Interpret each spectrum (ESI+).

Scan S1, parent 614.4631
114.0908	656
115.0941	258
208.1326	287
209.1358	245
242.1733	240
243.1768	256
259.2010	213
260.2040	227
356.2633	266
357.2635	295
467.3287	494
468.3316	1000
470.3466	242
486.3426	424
Ion formula probably C33H62N3O7+. The selected precursor is its M+2 isotope peak. (p = 0.86). Elutes at 8.5 min.

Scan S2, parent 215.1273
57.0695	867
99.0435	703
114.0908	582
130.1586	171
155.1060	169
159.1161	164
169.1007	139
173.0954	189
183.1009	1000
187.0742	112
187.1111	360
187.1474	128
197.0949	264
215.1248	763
Ion formula probably C11H19O4+. (p = 0.51). Elutes at 8.5 min.
Peak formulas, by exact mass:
- 215.1248 C11H19O4+ precursor
- 183.1009 C10H15O3+ (loss of CH4O)
- 155.1060 C9H15O2+ (loss of C2H4O2)
- 99.0435 C5H7O2+
- 57.0695 C4H9+

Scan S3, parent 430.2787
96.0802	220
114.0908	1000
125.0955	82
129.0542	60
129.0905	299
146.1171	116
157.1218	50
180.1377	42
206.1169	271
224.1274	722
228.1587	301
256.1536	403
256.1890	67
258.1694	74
Ion formula probably C22H40NO7+. (p = 0.81). Elutes at 8.5 min.
Peak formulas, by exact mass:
- 258.1694 C13H24NO4+
- 256.1890 C14H26NO3+
- 256.1536 C13H22NO4+
- 228.1587 C12H22NO3+
- 224.1274 C12H18NO3+
- 206.1169 C12H16NO2+
- 180.1377 C11H18NO+
- 157.1218 C9H17O2+
- 146.1171 C7H16NO2+
- 129.0905 C7H13O2+
- 129.0542 C6H9O3+
- 125.0955 C8H13O+
- 114.0908 C6H12NO+
- 96.0802 C6H10N+

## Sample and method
Source given for the study: environmental samples
Acquired on: Q Exactive
Setting: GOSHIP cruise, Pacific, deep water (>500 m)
Material: deep seawater dissolved organic matter
Data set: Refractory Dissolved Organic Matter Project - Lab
